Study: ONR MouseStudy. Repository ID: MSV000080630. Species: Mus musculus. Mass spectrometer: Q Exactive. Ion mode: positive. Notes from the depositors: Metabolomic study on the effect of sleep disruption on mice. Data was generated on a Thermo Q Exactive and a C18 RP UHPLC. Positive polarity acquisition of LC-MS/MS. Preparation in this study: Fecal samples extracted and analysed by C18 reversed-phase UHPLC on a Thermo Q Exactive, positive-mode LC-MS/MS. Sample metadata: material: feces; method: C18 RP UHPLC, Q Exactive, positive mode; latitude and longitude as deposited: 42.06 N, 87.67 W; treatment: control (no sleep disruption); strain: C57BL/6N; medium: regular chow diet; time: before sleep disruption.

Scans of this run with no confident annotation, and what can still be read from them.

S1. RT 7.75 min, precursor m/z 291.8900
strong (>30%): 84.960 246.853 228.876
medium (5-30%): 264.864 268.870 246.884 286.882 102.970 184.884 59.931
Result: Reads as inorganic or metal-containing ion.

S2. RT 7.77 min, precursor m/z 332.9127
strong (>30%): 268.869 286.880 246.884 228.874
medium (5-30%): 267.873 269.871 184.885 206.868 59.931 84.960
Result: Reads as inorganic or metal-containing ion.

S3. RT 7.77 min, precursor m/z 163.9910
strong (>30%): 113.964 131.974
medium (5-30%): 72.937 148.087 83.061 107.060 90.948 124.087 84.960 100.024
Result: Reads as inorganic or metal-containing ion.

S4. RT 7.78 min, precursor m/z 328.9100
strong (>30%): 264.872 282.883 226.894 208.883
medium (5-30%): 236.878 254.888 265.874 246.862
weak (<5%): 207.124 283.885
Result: Reads as inorganic or metal-containing ion.

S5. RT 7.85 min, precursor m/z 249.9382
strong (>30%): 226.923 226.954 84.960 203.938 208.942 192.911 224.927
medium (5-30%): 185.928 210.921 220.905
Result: Reads as inorganic or metal-containing ion.

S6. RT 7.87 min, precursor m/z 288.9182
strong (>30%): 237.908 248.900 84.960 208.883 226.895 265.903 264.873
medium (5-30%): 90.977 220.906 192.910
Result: Reads as inorganic or metal-containing ion.

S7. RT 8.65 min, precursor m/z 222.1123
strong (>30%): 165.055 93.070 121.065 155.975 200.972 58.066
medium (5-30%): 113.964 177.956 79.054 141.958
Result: Ion C12H16NO3+, likely [M+H]+ of C12H15NO3; structure open.
Peak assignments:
  m/z 58.066 C3H8N+
  m/z 79.054 C6H7+
  m/z 93.070 C7H9+
  m/z 121.065 C8H9O+
  m/z 165.055 C9H9O3+ (loss of C3H7N)
